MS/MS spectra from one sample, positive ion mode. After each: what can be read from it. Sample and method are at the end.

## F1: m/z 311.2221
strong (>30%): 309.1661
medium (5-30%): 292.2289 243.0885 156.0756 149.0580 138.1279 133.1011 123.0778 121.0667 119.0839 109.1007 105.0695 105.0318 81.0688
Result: Ion formula probably C18H31O4+. Much of the strong signal is not assigned to this ion. Observed at 4.0 min.

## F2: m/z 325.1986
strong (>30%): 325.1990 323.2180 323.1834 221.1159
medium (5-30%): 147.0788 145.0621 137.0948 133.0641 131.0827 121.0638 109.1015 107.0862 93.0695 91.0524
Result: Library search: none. No formula scored well. Small ions: 109.1015 C8H13+, 107.0862 C8H11+. Observed at 4.0 min.

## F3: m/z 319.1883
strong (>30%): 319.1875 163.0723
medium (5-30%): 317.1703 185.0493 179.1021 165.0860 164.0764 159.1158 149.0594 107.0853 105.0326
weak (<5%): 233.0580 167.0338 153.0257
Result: Ion formula probably C17H28NaO4+. Another ion of the same compound would help confirm this. Confidence 0.84. Observed at 4.2 min.
Peaks:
105.0326: C7H5O+
107.0853: C8H11+
149.0594: C9H9O2+
159.1158: C12H15+
163.0723: C8H12NaO2+
165.0860: C8H14NaO2+
179.1021: C9H16NaO2+
319.1875: C17H28NaO4+ (precursor)

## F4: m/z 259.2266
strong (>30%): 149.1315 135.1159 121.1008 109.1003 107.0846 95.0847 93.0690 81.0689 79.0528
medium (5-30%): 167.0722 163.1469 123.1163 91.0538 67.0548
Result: C15H31O3+; most likely C15H30O3 as [M+H]+. No structure assigned. Confidence 0.83. Observed at 4.2 min.
Peaks:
67.0548: C5H7+
79.0528: C6H7+
81.0689: C6H9+
91.0538: C7H7+
93.0690: C7H9+
95.0847: C7H11+
107.0846: C8H11+
109.1003: C8H13+
121.1008: C9H13+
123.1163: C9H15+
135.1159: C10H15+
163.1469: C12H19+

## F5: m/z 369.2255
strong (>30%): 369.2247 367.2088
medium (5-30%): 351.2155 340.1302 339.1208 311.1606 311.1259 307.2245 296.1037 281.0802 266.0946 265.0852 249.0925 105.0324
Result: Ion formula probably C18H34NaO6+. This scan alone may not settle the call. Observed at 4.2 min.

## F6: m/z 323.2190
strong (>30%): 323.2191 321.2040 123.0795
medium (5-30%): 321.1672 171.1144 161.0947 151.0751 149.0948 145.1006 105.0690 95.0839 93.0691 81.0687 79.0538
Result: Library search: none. Tentative formulas, best first: C19H31O4+, score 0.23. Observed at 4.2 min.

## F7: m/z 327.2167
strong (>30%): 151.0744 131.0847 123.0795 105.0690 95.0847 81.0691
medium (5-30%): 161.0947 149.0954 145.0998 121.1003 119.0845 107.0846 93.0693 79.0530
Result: C18H31O5+; most likely C18H30O5 as [M+H]+. No structure assigned. Confidence 0.83. Observed at 4.2 min.
Peaks:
79.0530: C6H7+
81.0691: C6H9+
93.0693: C7H9+
95.0847: C7H11+
105.0690: C8H9+
107.0846: C8H11+
119.0845: C9H11+
121.1003: C9H13+
123.0795: C8H11O+
131.0847: C10H11+
145.0998: C11H13+
149.0954: C10H13O+
151.0744: C9H11O2+
161.0947: C11H13O+

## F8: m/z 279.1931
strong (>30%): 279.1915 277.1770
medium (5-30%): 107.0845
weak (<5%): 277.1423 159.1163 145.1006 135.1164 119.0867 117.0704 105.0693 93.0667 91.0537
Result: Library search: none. Tentative formulas, best first: C17H27O3+, score 0.18. Observed at 4.4 min.

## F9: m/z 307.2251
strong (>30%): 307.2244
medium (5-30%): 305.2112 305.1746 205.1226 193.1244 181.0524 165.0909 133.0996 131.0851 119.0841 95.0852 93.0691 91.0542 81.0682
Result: Ion formula probably C19H31O3+. Confidence 0.66. Observed at 4.8 min.
Ranked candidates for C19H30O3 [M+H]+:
Oxandrolone, CC12COC(=O)CC1CCC1C2CCC2(C)C1CCC2(C)O (0.26)
CC12CC(O)C3C(CCC4CC(O)CCC43C)C1CCC2=O (0.04)
something else (0.70)
Peaks:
81.0682: C6H9+
91.0542: C7H7+
93.0691: C7H9+
95.0852: C7H11+
119.0841: C9H11+
131.0851: C10H11+
133.0996: C10H13+
165.0909: C10H13O2+
205.1226: C13H17O2+
307.2244: C19H31O3+ (precursor)

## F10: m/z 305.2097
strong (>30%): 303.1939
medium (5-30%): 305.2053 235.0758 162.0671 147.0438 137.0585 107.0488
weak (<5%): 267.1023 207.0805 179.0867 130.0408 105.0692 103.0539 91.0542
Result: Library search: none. Tentative formulas, best first: C19H29O3+, score 0.29. Observed at 5.1 min.

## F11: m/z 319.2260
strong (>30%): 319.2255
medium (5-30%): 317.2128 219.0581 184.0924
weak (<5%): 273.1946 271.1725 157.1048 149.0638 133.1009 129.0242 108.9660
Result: Ion formula probably C20H31O3+. This scan alone may not settle the call. Observed at 5.2 min.

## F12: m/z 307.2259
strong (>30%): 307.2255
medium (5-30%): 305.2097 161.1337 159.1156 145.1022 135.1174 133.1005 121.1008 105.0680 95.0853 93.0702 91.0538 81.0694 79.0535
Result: C19H31O3+; most likely C19H30O3 as [M+H]+. No structure assigned. Confidence 0.85. Observed at 5.5 min.
Ranked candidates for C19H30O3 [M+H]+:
Oxandrolone, CC12COC(=O)CC1CCC1C2CCC2(C)C1CCC2(C)O (0.48)
something else (0.52)
Peaks:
79.0535: C6H7+
81.0694: C6H9+
91.0538: C7H7+
93.0702: C7H9+
95.0853: C7H11+
105.0680: C8H9+
121.1008: C9H13+
133.1005: C10H13+
135.1174: C10H15+
159.1156: C12H15+
307.2255: C19H31O3+ (precursor)

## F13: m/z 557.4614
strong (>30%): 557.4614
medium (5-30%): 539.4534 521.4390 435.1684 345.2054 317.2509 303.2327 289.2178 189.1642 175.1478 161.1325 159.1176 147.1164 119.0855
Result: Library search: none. No formula scored well. Precursor loses 2 H2O to 521.4390. Observed at 6.2 min.

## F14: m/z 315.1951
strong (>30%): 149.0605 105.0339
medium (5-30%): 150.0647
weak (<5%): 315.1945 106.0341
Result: Ion formula probably C18H28NaO3+. Another ion of the same compound would help confirm this. Confidence 0.53. Observed at 6.3 min.
Peaks:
105.0339: C7H5O+
149.0605: C9H9O2+
315.1945: C18H28NaO3+ (precursor)

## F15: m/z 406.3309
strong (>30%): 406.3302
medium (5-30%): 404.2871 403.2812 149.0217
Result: The ion is C23H45NNaO3+. Another ion of the same compound would help confirm this. Observed at 7.5 min.

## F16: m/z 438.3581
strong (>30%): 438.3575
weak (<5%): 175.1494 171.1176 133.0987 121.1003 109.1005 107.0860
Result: Ion formula probably C26H48NO4+. Confidence 0.86. Observed at 7.6 min.
Ranked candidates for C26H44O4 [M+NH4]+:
Obeticholic acid, CCC1C(O)C2C3CCC(C(C)CCC(=O)O)C3(C)CCC2C2(C)CCC(O)CC12 (0.30)
CC(CCCC(C)(C)O)C1CCC2C(=CC=C3CC(O)C(O)C(O)C3)CCCC21C (0.04)
something else (0.66)
Peaks:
107.0860: C8H11+
109.1005: C8H13+
121.1003: C9H13+
133.0987: C10H13+
171.1176: C13H15+
438.3575: C26H48NO4+ (precursor)

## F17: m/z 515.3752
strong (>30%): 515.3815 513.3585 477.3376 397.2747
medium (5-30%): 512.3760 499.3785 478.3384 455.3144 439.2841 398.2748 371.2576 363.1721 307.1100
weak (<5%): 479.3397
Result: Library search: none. Tentative formulas, best first: C32H51O5+, score 0.35. Observed at 7.6 min.

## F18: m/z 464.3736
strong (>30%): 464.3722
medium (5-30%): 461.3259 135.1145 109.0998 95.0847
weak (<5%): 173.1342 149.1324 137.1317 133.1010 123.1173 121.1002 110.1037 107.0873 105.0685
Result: Ion formula probably C28H50NO4+. Confidence 0.58. Observed at 7.8 min.
Peaks:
95.0847: C7H11+
105.0685: C8H9+
109.0998: C8H13+
121.1002: C9H13+
123.1173: C9H15+
133.1010: C10H13+
135.1145: C10H15+
137.1317: C10H17+
149.1324: C11H17+
464.3722: C28H50NO4+ (precursor)

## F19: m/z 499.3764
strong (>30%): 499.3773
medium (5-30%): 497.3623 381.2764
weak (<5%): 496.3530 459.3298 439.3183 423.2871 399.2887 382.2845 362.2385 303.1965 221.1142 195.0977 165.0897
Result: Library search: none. Tentative formulas, best first: C32H51O4+, score 0.18. Observed at 8.4 min.

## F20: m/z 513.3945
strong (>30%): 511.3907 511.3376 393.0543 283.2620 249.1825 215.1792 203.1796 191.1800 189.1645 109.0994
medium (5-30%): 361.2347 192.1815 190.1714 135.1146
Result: Ion formula probably C33H53O4+. Confidence 0.58. Observed at 8.5 min.
Peaks:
109.0994: C8H13+
135.1146: C10H15+
189.1645: C14H21+
191.1800: C14H23+
203.1796: C15H23+
215.1792: C16H23+
249.1825: C16H25O2+
283.2620: C18H35O2+
361.2347: C22H33O4+

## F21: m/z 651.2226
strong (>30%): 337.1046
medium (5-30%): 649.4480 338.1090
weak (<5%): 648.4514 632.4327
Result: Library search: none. Tentative formulas, best first: C38H35O10+, score 0.12. Observed at 8.7 min.

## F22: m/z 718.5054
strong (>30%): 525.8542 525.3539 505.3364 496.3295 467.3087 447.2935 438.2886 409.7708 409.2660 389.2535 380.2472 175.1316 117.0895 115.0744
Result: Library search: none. Tentative formulas, best first: C38H73NO9P+, score 0.16; C45H68NO6+, score 0.09. Observed at 9.0 min.

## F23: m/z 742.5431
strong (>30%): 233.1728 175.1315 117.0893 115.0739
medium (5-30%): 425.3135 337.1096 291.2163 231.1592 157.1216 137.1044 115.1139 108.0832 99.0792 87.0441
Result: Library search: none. Tentative formulas, best first: C41H77NO8P+, score 0.28; C41H76NO10+, score 0.12; C39H77NNaO10+, score 0.08. Small ions: 87.0441 C4H7O2+. Observed at 10.7 min.

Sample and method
Source: Homo sapiens
Mass spectrometer: maXis
This injection: material: rectal swab; treatment: before probiotic supplement; clinical group: pregnant; method: C18 RP-UHPLC, positive, Bruker maXis Impact
Dataset: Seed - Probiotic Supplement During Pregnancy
